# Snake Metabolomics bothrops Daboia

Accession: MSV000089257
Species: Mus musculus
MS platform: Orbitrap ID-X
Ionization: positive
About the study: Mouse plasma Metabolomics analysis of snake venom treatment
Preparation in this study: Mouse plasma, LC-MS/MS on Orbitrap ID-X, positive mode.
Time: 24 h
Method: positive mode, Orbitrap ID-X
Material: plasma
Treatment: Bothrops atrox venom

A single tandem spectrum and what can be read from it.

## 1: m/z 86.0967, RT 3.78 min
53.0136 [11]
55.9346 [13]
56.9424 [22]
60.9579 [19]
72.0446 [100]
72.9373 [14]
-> Ion formula probably C5H12N+. Possibly formed in the source. Some main peaks are unassigned, so the spectrum may be mixed.
